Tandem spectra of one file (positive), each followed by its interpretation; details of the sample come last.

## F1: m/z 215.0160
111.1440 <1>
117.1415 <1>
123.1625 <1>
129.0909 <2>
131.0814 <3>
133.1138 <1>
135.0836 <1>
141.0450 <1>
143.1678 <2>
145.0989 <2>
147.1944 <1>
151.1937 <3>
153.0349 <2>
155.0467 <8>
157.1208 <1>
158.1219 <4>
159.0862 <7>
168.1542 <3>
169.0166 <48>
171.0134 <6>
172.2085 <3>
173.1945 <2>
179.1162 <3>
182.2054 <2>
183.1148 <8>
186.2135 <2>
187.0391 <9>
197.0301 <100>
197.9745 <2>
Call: Best ion formula, uncertain: C6H8NaO7+. This scan alone may not settle the call. Much of the strong signal is not assigned to this ion. Eluted at 3.6 min.

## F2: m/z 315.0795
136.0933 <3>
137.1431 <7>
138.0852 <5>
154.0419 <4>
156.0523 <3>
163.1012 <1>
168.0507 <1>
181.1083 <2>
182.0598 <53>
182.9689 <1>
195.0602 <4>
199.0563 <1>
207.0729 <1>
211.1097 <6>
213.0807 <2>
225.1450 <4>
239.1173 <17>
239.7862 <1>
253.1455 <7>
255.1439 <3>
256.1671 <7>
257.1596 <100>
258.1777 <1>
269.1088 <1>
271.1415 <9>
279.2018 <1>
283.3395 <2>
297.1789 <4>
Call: Ion formula C10H16N2NaO8+; adduct and structure open. This scan alone may not settle the call. Much of the strong signal is not assigned to this ion. Eluted at 3.6 min.

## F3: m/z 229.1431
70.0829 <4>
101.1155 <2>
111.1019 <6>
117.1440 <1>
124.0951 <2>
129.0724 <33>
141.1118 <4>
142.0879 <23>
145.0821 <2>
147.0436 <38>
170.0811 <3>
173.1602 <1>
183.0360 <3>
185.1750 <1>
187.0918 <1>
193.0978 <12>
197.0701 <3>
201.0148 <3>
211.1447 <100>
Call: Best ion formula, uncertain: C12H21O4+. This scan alone may not settle the call. Much of the strong signal is not assigned to this ion. Eluted at 3.6 min.

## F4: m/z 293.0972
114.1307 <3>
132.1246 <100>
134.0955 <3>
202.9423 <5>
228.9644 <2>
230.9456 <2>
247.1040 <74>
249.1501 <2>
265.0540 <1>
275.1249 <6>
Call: Reads as metal adduct ion. This scan alone may not settle the call. (p = 0.80). Eluted at 3.6 min.

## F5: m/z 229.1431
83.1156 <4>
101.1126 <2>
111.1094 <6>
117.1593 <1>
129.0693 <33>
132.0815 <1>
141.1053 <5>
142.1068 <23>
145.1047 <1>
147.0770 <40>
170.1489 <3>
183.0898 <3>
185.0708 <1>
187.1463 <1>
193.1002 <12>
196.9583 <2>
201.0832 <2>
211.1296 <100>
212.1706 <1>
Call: Best ion formula, uncertain: C12H21O4+. This scan alone may not settle the call. Eluted at 3.6 min.

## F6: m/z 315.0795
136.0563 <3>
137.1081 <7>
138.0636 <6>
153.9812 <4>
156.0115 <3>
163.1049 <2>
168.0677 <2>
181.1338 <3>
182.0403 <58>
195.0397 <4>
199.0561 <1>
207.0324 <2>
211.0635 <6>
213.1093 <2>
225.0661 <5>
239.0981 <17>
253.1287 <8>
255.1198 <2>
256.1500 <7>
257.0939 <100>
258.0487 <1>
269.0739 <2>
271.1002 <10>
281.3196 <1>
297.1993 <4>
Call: Ion formula C10H16N2NaO8+; adduct and structure open. This scan alone may not settle the call. Much of the strong signal is not assigned to this ion. Eluted at 3.6 min.

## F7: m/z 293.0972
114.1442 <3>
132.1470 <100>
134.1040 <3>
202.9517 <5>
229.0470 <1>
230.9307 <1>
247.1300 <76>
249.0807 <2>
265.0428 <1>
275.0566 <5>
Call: Best ion formula, uncertain: C10H17N2O8+. Another ion of the same compound would help confirm this. Much of the strong signal is not assigned to this ion. Eluted at 3.6 min.

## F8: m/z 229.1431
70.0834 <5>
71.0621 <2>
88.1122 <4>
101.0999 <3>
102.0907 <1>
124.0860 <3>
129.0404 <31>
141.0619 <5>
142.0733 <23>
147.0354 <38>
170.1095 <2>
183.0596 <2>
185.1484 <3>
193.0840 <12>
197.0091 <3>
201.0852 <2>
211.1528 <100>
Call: Best ion formula, uncertain: C12H21O4+. This scan alone may not settle the call. Much of the strong signal is not assigned to this ion. Eluted at 3.6 min.

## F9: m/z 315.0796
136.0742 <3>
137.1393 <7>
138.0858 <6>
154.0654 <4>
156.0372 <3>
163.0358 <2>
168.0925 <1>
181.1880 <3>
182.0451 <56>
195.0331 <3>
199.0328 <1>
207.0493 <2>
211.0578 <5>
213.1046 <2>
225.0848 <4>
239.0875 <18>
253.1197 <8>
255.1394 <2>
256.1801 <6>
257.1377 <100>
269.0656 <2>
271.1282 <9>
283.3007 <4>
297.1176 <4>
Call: Best ion formula, uncertain: C10H16N2NaO8+. This scan alone may not settle the call. Much of the strong signal is not assigned to this ion. Eluted at 3.6 min.

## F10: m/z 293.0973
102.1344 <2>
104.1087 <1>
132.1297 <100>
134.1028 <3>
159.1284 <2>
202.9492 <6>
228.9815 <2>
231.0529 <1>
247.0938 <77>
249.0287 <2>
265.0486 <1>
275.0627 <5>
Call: Best ion formula, uncertain: C10H17N2O8+. Another ion of the same compound would help confirm this. Much of the strong signal is not assigned to this ion. Eluted at 3.7 min.

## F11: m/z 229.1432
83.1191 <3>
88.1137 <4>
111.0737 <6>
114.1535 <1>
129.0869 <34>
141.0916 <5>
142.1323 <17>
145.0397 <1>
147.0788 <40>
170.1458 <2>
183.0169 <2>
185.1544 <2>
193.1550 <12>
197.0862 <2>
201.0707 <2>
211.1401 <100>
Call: Best ion formula, uncertain: C12H21O4+. Much of the strong signal is not assigned to this ion. Eluted at 3.7 min.

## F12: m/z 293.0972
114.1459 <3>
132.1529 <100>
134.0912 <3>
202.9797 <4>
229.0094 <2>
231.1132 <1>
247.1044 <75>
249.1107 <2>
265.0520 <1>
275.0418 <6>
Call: Reads as metal adduct ion. This scan alone may not settle the call. (p = 0.79). Eluted at 3.7 min.

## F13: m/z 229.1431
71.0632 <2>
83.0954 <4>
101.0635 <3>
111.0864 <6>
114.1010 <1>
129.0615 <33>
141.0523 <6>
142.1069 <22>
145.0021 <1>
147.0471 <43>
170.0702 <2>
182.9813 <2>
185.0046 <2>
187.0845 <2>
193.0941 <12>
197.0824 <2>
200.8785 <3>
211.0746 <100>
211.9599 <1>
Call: Best ion formula, uncertain: C12H21O4+. This scan alone may not settle the call. Much of the strong signal is not assigned to this ion. Eluted at 3.7 min.

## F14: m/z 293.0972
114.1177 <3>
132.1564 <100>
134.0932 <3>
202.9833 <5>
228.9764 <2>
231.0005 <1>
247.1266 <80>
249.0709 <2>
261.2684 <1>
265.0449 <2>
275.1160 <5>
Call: Best ion formula, uncertain: C10H17N2O8+. Another ion of the same compound would help confirm this. Much of the strong signal is not assigned to this ion. Eluted at 3.7 min.

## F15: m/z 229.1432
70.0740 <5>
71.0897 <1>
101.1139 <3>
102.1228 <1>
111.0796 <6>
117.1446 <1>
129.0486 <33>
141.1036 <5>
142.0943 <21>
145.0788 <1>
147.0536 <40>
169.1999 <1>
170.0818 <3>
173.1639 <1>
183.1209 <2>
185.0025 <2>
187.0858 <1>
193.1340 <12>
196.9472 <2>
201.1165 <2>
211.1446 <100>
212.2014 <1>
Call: Best ion formula, uncertain: C12H21O4+. This scan alone may not settle the call. Much of the strong signal is not assigned to this ion. Eluted at 3.7 min.

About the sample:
Species: Homo sapiens
Instrument: LTQ Orbitrap Velos (Thermo Scientific)
This injection: material: maternal plasma
Data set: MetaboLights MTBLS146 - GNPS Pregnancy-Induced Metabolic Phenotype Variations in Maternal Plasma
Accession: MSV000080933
